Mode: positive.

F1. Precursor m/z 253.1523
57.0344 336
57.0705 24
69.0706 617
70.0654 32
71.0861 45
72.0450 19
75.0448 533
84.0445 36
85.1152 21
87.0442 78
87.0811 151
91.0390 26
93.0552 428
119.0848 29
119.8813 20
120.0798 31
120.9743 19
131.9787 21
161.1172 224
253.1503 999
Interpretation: By mass alone: 93.0552 C3H9O3+, 87.0811 C5H11O+, 87.0442 C4H7O2+, 84.0445 C4H6NO+, 75.0448 C3H7O2+, 71.0861 C5H11+, 70.0654 C4H8N+, 69.0706 C5H9+, 57.0344 C3H5O+. Formula: undetermined. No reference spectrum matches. Retention 1.1 min.

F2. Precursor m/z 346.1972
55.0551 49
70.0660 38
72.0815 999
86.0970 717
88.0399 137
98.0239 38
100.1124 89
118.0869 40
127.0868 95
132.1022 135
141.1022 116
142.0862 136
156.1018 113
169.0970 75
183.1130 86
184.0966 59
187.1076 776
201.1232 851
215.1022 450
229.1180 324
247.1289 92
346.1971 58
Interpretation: [M+H]+ of C15H27N3O6; a weak lead is Asp-Leu-Val, CC(C)CC(NC(=O)C(N)CC(=O)O)C(=O)NC(C(=O)O)C(C)C or something close to it. Estimated probability 0.52. Retention 1.1 min.
Fragment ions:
- 55.0551 C4H7+
- 72.0815 C4H10N+
- 86.0970 C5H12N+
- 88.0399 C3H6NO2+
- 100.1124 C6H14N+
- 127.0868 C6H11N2O+
- 132.1022 C6H14NO2+
- 141.1022 C7H13N2O+
- 142.0862 C7H12NO2+
- 156.1018 C8H14NO2+ (C7H14N2O4 lost)
- 169.0970 C8H13N2O2+ (C7H15NO4 lost)
- 183.1130 C9H15N2O2+ (C6H13NO4 lost)
- 184.0966 C9H14NO3+ (C6H14N2O3 lost)
- 187.1076 C8H15N2O3+ (C7H13NO3 lost)
- 201.1232 C9H17N2O3+ (C6H11NO3 lost)
- 215.1022 C9H15N2O4+ (C6H13NO2 lost)
- 229.1180 C10H17N2O4+ (C5H11NO2 lost)
- 247.1289 C10H19N2O5+ (C5H9NO lost)
- 346.1971 C15H28N3O6+ (precursor)
Ranked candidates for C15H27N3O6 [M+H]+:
- Asp-Leu-Val, CC(C)CC(NC(=O)C(N)CC(=O)O)C(=O)NC(C(=O)O)C(C)C: 0.08
- Asp-Ile-Val, CCC(C)C(NC(=O)C(N)CC(=O)O)C(=O)NC(C(=O)O)C(C)C: 0.07
- other: 0.85

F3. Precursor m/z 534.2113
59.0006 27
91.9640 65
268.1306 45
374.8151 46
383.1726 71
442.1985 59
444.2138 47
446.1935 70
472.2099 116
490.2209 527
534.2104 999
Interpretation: Ion C28H33NNaO8+, likely [M+Na]+ of C28H33NO8; structure open. Estimated probability 0.90. Retention 2.8 min.
Fragment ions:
- 268.1306 C15H19NNaO2+
- 442.1985 C26H29NNaO4+ (C2H4O4 lost)
- 444.2138 C26H31NNaO4+ (C2H2O4 lost)
- 446.1935 C25H29NNaO5+ (C3H4O3 lost)
- 472.2099 C27H31NNaO5+ (CH2O3 lost)
- 490.2209 C27H33NNaO6+ (CO2 lost)
- 534.2104 C28H33NNaO8+ (precursor)
Ranked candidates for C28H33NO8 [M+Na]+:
- Scoparasin C, CC1CC=CC2C3OC3(C)C(C)C3C(Cc4ccc(O)cc4)NC(=O)C23OC(=O)OC=CC(C)(O)C1=O: 0.19
- other: 0.81

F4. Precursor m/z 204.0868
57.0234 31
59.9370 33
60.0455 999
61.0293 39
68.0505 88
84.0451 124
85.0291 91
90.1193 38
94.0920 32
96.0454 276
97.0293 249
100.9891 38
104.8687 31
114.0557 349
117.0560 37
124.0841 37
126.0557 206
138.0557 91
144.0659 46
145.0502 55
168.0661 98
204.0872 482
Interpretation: The ion is C8H14NO5+. Class: Organooxygen compounds. Estimated probability 1.00. Retention 4.7 min.
Fragment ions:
- 68.0505 C4H6N+ (C4H8O5 lost)
- 84.0451 C4H6NO+ (C4H8O4 lost)
- 85.0291 C4H5O2+ (C4H9NO3 lost)
- 96.0454 C5H6NO+ (C3H8O4 lost)
- 97.0293 C5H5O2+ (C3H9NO3 lost)
- 114.0557 C5H8NO2+ (C3H6O3 lost)
- 126.0557 C6H8NO2+ (C2H6O3 lost)
- 138.0557 C7H8NO2+ (CH6O3 lost)
- 144.0659 C6H10NO3+ (C2H4O2 lost)
- 145.0502 C6H9O4+ (C2H5NO lost)
- 168.0661 C8H10NO3+ (2 H2O lost)
- 204.0872 C8H14NO5+ (precursor)

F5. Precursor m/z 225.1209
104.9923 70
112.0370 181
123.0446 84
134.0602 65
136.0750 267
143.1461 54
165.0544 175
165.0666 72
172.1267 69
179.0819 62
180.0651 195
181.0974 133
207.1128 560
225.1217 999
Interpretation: The ion is C9H18N2NaO3+. Another ion of the same compound would help confirm this. Retention 0.7 min.

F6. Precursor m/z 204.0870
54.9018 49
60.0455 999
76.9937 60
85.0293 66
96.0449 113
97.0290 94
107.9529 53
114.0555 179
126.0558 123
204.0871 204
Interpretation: The ion is C8H14NO5+. A better scan would help confirm this. Retention 3.5 min.

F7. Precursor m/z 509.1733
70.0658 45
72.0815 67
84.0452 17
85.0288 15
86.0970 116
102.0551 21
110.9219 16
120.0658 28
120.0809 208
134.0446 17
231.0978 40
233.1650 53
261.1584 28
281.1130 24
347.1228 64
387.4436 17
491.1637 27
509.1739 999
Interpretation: Losses from the precursor: H2O to 491.1637, C6H10O5 to 347.1228. By mass alone: 120.0809 C8H10N+, 120.0658 C4H10NO3+, 102.0551 C4H8NO2+, 86.0970 C5H12N+, 85.0288 C4H5O2+, 84.0452 C4H6NO+, 72.0815 C4H10N+, 70.0658 C4H8N+. Possible markers: 120.0809 (phenylalanine immonium), 86.0970 (leucine or isoleucine immonium), 70.0658 (proline immonium). Ranked ion formulas (unconfirmed): C18H29N4O13+ (92% of fragment height). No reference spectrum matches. Retention 1.1 min.

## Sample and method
Mass spectrometer: Orbitrap
Run type: pooled QC
Repository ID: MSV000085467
